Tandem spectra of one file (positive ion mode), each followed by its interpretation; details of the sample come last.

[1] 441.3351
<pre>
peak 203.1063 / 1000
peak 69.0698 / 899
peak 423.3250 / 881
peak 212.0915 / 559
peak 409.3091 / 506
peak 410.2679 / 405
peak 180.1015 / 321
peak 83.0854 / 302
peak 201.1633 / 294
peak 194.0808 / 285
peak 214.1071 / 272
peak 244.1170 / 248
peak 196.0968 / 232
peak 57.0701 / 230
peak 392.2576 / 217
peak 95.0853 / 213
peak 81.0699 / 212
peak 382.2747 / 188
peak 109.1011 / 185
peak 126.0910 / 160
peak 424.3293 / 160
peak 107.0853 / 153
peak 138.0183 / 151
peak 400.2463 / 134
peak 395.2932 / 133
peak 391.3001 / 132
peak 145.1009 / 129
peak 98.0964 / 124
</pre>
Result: Ion C29H45O3+, likely [M+H]+ of C29H44O3; structure open. Confidence 0.83. RT = 8.7 min.
Peak formulas, by exact mass: 57.0701 C4H9+; 69.0698 C5H9+; 81.0699 C6H9+; 83.0854 C6H11+; 95.0853 C7H11+; 107.0853 C8H11+; 109.1011 C8H13+; 145.1009 C11H13+; 201.1633 C15H21+; 203.1063 C13H15O2+; 391.3001 C28H39O+ (CH6O2 lost); 395.2932 C27H39O2+ (C2H6O lost); 409.3091 C28H41O2+ (CH4O lost); 423.3250 C29H43O2+ (H2O lost)

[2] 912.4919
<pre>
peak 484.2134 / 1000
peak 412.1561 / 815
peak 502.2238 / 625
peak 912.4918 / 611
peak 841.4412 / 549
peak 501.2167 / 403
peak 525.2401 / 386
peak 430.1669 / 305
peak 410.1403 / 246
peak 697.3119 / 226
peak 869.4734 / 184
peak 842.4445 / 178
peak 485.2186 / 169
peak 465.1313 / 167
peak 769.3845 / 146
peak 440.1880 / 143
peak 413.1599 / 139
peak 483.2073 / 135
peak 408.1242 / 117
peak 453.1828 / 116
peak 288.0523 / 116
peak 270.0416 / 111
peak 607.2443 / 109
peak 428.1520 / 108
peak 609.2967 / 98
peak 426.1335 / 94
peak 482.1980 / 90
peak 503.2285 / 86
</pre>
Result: Unassigned. RT = 8.6 min

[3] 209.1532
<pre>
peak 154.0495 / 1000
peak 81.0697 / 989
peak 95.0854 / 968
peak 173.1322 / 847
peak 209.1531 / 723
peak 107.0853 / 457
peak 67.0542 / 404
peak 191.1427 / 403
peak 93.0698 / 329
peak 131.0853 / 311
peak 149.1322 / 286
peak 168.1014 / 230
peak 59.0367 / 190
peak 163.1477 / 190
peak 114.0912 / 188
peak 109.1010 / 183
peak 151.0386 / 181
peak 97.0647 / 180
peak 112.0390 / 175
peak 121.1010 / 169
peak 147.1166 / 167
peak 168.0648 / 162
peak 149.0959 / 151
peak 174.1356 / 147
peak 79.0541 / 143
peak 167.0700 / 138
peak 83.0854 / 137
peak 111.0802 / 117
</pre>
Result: Ion formula C13H21O2+; adduct and structure open. Confidence 0.99. RT = 8.5 min.
Peak formulas, by exact mass: 67.0542 C5H7+; 79.0541 C6H7+; 81.0697 C6H9+; 83.0854 C6H11+; 93.0698 C7H9+; 95.0854 C7H11+; 97.0647 C6H9O+; 107.0853 C8H11+; 109.1010 C8H13+; 111.0802 C7H11O+ (C6H10O lost); 131.0853 C10H11+ (C3H10O2 lost); 147.1166 C11H15+ (C2H6O2 lost); 149.0959 C10H13O+ (C3H8O lost); 149.1322 C11H17+ (C2H4O2 lost); 163.1477 C12H19+ (CH2O2 lost); 173.1322 C13H17+ (2 H2O lost); 191.1427 C13H19O+ (H2O lost); 209.1531 precursor

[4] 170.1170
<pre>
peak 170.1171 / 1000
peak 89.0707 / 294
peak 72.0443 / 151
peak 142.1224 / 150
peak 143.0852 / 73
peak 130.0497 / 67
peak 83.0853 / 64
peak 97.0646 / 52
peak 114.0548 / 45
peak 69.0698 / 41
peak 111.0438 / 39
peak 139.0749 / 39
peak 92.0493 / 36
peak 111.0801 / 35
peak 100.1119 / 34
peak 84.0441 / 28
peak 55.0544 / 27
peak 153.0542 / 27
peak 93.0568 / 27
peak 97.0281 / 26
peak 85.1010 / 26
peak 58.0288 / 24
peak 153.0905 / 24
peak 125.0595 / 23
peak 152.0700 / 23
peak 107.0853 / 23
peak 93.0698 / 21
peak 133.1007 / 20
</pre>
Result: Ion C9H16NO2+, likely [M+H]+ of C9H15NO2; structure open. Confidence 0.90. RT = 8.5 min.
Peak formulas, by exact mass: 55.0544 C4H7+; 58.0288 C2H4NO+; 69.0698 C5H9+; 72.0443 C3H6NO+ (C6H10O lost); 83.0853 C6H11+ (C3H5NO2 lost); 84.0441 C4H6NO+ (C5H10O lost); 85.1010 C6H13+ (C3H3NO2 lost); 92.0493 C6H6N+ (C3H10O2 lost); 93.0698 C7H9+ (C2H7NO2 lost); 97.0281 C5H5O2+ (C4H11N lost); 97.0646 C6H9O+ (C3H7NO lost); 100.1119 C6H14N+ (C3H2O2 lost); 107.0853 C8H11+ (CH5NO2 lost); 111.0438 C6H7O2+ (C3H9N lost); 111.0801 C7H11O+ (C2H5NO lost); 114.0548 C5H8NO2+ (C4H8 lost); 125.0595 C7H9O2+ (C2H7N lost); 139.0749 C8H11O2+ (CH5N lost); 142.1224 C8H16NO+ (CO lost); 153.0905 C9H13O2+ (NH3 lost); 170.1171 precursor

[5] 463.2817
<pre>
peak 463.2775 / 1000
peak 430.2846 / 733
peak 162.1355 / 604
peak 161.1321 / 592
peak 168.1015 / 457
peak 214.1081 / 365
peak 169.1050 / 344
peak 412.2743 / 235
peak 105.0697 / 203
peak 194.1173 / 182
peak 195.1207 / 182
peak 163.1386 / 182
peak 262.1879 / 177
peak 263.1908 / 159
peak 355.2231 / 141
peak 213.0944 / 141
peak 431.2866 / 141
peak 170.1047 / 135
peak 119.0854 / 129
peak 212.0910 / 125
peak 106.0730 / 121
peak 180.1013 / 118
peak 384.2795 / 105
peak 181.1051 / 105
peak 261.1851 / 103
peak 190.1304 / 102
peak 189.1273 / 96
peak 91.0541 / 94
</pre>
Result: Small ions: 161.1321 C12H17+, 119.0854 C9H11+, 105.0697 C8H9+, 91.0541 C7H7+. RT = 8.7 min

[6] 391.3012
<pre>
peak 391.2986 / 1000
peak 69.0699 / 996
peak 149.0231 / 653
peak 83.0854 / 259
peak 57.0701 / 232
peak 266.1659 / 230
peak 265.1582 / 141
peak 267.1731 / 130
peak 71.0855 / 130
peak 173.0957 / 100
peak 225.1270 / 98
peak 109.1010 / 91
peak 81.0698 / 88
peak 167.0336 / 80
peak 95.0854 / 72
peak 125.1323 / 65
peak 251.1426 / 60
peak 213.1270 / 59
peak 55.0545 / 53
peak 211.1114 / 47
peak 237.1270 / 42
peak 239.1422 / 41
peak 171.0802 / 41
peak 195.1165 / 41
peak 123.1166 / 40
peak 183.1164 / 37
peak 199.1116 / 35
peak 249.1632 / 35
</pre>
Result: Small ions: 125.1323 C9H17+, 109.1010 C8H13+, 95.0854 C7H11+, 83.0854 C6H11+, 81.0698 C6H9+, 71.0855 C5H11+, 69.0699 C5H9+, 57.0701 C4H9+, 55.0545 C4H7+. RT = 8.5 min

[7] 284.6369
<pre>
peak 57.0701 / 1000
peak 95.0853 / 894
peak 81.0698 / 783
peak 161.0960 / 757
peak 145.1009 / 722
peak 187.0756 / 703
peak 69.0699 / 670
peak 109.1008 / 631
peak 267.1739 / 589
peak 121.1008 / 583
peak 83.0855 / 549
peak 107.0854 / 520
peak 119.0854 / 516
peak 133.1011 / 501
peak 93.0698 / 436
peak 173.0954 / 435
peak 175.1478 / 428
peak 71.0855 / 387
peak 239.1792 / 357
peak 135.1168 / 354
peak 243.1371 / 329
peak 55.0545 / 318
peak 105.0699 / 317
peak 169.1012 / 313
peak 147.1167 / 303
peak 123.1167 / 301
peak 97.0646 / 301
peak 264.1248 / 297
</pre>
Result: Small ions: 83.0855 C6H11+, 81.0698 C6H9+, 71.0855 C5H11+, 69.0699 C5H9+, 57.0701 C4H9+, 55.0545 C4H7+. RT = 8.5 min

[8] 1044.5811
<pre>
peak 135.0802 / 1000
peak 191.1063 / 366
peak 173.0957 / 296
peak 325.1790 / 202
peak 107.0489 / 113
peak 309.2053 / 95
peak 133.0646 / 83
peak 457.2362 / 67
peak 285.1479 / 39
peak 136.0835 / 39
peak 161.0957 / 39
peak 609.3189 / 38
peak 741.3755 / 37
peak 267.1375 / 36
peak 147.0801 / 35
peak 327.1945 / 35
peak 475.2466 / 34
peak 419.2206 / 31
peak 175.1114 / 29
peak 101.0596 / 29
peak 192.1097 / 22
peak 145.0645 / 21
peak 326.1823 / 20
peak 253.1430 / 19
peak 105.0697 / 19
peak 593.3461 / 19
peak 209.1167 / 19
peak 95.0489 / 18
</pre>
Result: Ion C63H82NO12+, likely [M+NH4]+ of C63H78O12; structure open. Confidence 0.77. RT = 8.6 min.
Peak formulas, by exact mass: 107.0489 C7H7O+; 133.0646 C9H9O+; 135.0802 C9H11O+; 173.0957 C12H13O+; 191.1063 C12H15O2+; 309.2053 C18H29O4+; 325.1790 C21H25O3+; 457.2362 C30H33O4+

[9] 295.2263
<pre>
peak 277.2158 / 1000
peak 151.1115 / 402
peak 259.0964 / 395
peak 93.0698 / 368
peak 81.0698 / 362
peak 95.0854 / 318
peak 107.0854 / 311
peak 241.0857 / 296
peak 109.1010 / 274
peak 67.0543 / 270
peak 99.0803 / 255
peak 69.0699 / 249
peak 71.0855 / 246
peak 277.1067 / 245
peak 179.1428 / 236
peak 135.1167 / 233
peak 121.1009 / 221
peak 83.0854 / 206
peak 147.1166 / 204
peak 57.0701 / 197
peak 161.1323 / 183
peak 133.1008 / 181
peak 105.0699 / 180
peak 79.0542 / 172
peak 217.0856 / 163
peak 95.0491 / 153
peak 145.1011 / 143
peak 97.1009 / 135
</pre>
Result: Ion C18H31O3+, likely [M+H]+ of C18H30O3; structure open. Class: Fatty Acyls. Confidence 0.84. RT = 8.7 min.
Peak formulas, by exact mass: 57.0701 C4H9+; 67.0543 C5H7+; 69.0699 C5H9+; 71.0855 C5H11+; 79.0542 C6H7+; 81.0698 C6H9+; 83.0854 C6H11+; 93.0698 C7H9+; 95.0491 C6H7O+; 95.0854 C7H11+; 97.1009 C7H13+; 99.0803 C6H11O+; 105.0699 C8H9+; 107.0854 C8H11+; 109.1010 C8H13+; 133.1008 C10H13+; 135.1167 C10H15+; 145.1011 C11H13+; 147.1166 C11H15+; 151.1115 C10H15O+; 161.1323 C12H17+; 179.1428 C12H19O+; 277.2158 C18H29O2+ (H2O lost)

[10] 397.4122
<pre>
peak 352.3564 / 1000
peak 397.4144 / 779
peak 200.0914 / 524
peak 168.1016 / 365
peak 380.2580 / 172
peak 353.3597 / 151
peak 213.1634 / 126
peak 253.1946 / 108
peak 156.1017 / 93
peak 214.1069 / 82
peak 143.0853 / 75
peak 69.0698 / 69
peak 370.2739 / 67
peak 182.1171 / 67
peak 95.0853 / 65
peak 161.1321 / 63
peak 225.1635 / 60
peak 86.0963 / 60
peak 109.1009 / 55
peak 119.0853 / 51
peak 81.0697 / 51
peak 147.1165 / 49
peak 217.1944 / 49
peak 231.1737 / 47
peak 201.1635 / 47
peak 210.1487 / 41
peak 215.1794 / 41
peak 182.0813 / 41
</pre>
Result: [M+H]+ of C25H52N2O; a weak lead is N-[3-(dimethylamino)propyl]icosanamide, CCCCCCCCCCCCCCCCCCCC(=O)NCCCN(C)C or something close to it. RT = 8.5 min

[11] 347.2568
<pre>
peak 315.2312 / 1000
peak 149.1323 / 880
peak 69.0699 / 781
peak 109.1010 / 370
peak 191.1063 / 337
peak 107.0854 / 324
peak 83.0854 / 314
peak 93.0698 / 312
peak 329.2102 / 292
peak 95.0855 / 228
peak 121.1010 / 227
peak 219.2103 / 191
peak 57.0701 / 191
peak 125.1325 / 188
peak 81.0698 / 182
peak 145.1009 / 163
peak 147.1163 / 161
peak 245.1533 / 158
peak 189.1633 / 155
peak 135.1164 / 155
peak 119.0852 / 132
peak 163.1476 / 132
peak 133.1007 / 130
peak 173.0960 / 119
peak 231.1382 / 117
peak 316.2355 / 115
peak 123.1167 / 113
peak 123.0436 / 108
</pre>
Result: Ion C22H35O3+, likely [M+H]+ of C22H34O3; structure open. Confidence 0.82. RT = 8.5 min.
Peak formulas, by exact mass: 57.0701 C4H9+; 69.0699 C5H9+; 81.0698 C6H9+; 83.0854 C6H11+; 93.0698 C7H9+; 95.0855 C7H11+; 107.0854 C8H11+; 109.1010 C8H13+; 119.0852 C9H11+; 123.0436 C7H7O2+; 123.1167 C9H15+; 125.1325 C9H17+; 133.1007 C10H13+; 135.1164 C10H15+; 145.1009 C11H13+; 147.1163 C11H15+; 149.1323 C11H17+; 163.1476 C12H19+; 173.0960 C12H13O+; 189.1633 C14H21+; 191.1063 C12H15O2+; 219.2103 C16H27+; 231.1382 C15H19O2+; 245.1533 C16H21O2+; 315.2312 C21H31O2+ (CH4O lost)
Structure candidates for C22H34O3 [M+H]+, most likely first: Volemolide, COC12CCC3(C)C(CCC3C(C)C=CC(C)C(C)C)C1=CC(=O)O2, p=43%; COC(=O)C1=CC(=O)CCC2(C)C1CCC2C(C)C=CC(C)C(C)C, p=6%; Demethylincisterol A5, CC(=CC(C)C1CCC2C3=CC(=O)OC3(O)CCC21C)C(C)C(C)C, p=4%; not listed, p=47%

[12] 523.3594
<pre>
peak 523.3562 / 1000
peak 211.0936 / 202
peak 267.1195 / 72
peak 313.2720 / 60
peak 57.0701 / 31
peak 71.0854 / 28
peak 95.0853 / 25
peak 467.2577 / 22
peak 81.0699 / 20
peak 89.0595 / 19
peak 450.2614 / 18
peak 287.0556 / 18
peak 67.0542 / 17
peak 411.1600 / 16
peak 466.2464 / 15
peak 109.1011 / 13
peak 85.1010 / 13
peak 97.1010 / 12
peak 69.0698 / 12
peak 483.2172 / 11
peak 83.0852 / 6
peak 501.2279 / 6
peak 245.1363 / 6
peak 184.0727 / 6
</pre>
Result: Formula candidates: C28H52NaO7+, score 0.11. Small ions: 109.1011 C8H13+, 97.1010 C7H13+, 95.0853 C7H11+, 89.0595 C4H9O2+, 85.1010 C6H13+, 81.0699 C6H9+, 71.0854 C5H11+, 69.0698 C5H9+, 67.0542 C5H7+, 57.0701 C4H9+. RT = 8.6 min

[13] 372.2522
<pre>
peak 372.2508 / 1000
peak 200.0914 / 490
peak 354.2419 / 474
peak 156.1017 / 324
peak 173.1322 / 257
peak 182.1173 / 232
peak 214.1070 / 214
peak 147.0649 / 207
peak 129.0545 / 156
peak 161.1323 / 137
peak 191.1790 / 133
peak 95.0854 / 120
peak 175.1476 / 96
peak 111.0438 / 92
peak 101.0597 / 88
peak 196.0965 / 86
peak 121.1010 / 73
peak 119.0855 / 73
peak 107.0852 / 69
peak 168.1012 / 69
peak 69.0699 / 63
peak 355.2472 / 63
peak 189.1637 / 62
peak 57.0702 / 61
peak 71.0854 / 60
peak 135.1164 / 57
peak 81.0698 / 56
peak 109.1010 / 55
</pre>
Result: Ion C23H34NO3+, likely [M+H]+ of C23H33NO3; structure open. A better scan would help confirm this. Confidence 0.76. RT = 8.7 min.
Peak formulas, by exact mass: 57.0702 C4H9+; 69.0699 C5H9+; 71.0854 C5H11+; 81.0698 C6H9+; 95.0854 C7H11+; 101.0597 C5H9O2+; 107.0852 C8H11+; 109.1010 C8H13+; 111.0438 C6H7O2+; 119.0855 C9H11+; 129.0545 C6H9O3+; 135.1164 C10H15+; 156.1017 C8H14NO2+; 161.1323 C12H17+; 168.1012 C9H14NO2+; 173.1322 C13H17+; 175.1476 C13H19+; 182.1173 C10H16NO2+; 189.1637 C14H21+; 191.1790 C14H23+; 196.0965 C10H14NO3+; 354.2419 C23H32NO2+ (H2O lost); 372.2508 precursor

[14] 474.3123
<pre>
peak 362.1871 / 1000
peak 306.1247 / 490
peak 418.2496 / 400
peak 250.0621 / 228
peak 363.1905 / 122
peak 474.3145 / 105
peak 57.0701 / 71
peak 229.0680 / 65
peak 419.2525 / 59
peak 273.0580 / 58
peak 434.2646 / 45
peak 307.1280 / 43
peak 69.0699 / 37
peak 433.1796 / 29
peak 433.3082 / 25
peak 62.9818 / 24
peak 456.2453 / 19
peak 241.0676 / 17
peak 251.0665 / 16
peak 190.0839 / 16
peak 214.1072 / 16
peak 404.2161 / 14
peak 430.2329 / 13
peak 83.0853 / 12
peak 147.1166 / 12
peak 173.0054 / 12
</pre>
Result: Ion formula probably C28H45NO3P+. Class: Benzene and substituted derivatives. Confidence 0.72. RT = 8.6 min.
Peak formulas, by exact mass: 57.0701 C4H9+; 250.0621 C12H13NO3P+; 306.1247 C16H21NO3P+; 362.1871 C20H29NO3P+; 418.2496 C24H37NO3P+ (C4H8 lost); 474.3145 precursor
Structure candidates for C28H44NO3P [M+H]+, most likely first: CC(C)(C)c1ccc(OP(N)(=O)Oc2ccc(C(C)(C)C)cc2C(C)(C)C)c(C(C)(C)C)c1 (in silico), p=18%; not listed, p=82%

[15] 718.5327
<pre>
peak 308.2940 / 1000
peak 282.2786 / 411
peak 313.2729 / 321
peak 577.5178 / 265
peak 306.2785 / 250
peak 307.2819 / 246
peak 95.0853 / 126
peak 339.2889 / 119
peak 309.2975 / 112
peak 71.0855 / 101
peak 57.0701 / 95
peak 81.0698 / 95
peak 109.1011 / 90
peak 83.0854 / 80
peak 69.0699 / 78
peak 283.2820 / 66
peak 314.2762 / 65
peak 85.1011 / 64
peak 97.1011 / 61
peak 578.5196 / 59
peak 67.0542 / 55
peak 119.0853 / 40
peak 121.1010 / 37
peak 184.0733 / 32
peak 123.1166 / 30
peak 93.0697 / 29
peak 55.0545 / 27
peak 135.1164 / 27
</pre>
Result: Ion C39H77NO8P+, likely [M+H]+ of C39H76NO8P; structure open. Confidence 0.85. RT = 8.5 min.
Peak formulas, by exact mass: 57.0701 C4H9+; 67.0542 C5H7+; 69.0699 C5H9+; 71.0855 C5H11+; 81.0698 C6H9+; 83.0854 C6H11+; 85.1011 C6H13+; 95.0853 C7H11+; 97.1011 C7H13+; 109.1011 C8H13+; 282.2786 C18H36NO+; 306.2785 C20H36NO+; 308.2940 C20H38NO+; 313.2729 C19H37O3+; 339.2889 C21H39O3+; 577.5178 C37H69O4+

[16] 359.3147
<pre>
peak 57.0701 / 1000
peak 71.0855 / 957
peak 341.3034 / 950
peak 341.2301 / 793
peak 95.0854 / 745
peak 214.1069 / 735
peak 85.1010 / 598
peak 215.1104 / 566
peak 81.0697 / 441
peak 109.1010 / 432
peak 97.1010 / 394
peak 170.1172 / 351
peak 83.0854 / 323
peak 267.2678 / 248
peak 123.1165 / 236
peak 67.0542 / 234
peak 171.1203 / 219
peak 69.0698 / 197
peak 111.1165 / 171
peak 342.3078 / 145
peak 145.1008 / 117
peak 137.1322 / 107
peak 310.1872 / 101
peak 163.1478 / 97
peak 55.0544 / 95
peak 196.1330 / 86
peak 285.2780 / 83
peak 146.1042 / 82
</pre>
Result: Probably MG 18:0, C21H42O4, as [M+H]+. Confidence 0.83. RT = 8.6 min.
Peak formulas, by exact mass: 55.0544 C4H7+; 57.0701 C4H9+; 67.0542 C5H7+; 69.0698 C5H9+; 71.0855 C5H11+; 81.0697 C6H9+; 83.0854 C6H11+; 85.1010 C6H13+; 95.0854 C7H11+; 97.1010 C7H13+; 109.1010 C8H13+; 111.1165 C8H15+; 123.1165 C9H15+; 137.1322 C10H17+; 145.1008 C11H13+; 163.1478 C12H19+; 267.2678 C18H35O+ (C3H8O3 lost); 285.2780 C18H37O2+ (C3H6O2 lost); 341.3034 C21H41O3+ (H2O lost)

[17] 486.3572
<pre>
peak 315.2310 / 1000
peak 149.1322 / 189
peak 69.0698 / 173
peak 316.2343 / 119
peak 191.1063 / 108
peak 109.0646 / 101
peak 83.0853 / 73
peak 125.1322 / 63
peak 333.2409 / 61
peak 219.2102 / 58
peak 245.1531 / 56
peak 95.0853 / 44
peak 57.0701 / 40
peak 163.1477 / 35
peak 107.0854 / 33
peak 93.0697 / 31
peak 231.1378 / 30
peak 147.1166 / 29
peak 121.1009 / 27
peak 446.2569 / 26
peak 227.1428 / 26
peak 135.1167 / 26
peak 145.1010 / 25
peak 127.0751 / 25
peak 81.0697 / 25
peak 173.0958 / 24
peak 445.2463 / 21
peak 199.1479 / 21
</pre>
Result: Ion formula probably C30H48NO4+. Another ion of the same compound would help confirm this. Confidence 0.57. RT = 8.5 min.
Peak formulas, by exact mass: 57.0701 C4H9+; 69.0698 C5H9+; 83.0853 C6H11+; 95.0853 C7H11+; 109.0646 C7H9O+; 125.1322 C9H17+; 149.1322 C11H17+; 191.1063 C12H15O2+; 219.2102 C16H27+; 245.1531 C16H21O2+; 315.2310 C21H31O2+; 333.2409 C21H33O3+

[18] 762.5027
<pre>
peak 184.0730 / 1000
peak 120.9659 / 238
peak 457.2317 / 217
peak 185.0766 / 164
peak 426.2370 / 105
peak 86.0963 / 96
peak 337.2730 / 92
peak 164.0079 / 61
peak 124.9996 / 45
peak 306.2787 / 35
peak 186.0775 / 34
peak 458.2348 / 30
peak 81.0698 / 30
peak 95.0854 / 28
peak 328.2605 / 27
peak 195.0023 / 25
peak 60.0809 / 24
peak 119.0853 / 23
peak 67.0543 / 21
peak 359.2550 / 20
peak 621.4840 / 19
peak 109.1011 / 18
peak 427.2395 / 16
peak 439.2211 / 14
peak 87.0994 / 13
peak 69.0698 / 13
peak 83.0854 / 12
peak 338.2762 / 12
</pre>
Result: Ion formula C41H74NNaO8P+; adduct and structure open. A better scan would help confirm this. Confidence 0.92. RT = 8.6 min.
Peak formulas, by exact mass: 86.0963 C5H12N+; 164.0079 C2H8NNaO4P+; 337.2730 C21H37O3+; 426.2370 C20H38NNaO5P+; 457.2317 C21H39NaO7P+

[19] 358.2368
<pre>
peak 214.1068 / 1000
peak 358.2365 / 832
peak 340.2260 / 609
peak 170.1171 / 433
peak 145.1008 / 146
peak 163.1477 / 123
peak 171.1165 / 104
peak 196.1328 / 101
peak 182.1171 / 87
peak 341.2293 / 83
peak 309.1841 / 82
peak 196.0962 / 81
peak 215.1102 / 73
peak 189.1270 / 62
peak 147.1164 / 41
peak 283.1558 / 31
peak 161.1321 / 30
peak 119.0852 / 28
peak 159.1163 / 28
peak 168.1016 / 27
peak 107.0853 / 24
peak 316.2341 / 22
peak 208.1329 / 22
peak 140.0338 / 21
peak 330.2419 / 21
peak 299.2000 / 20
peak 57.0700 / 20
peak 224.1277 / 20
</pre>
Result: Losses from the precursor: H2O to 340.2260. Small ions: 171.1165 C13H15+, 170.1171 C9H16NO2+, 163.1477 C12H19+, 145.1008 C11H13+. RT = 8.5 min

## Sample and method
Source: Alternaria
Acquired on: Q Exactive
Time: 3 weeks
Extract: ethyl acetate
Material: fungal culture extract
Method: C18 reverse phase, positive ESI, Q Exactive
Study: Chemical and Genetic Fungal Diversity
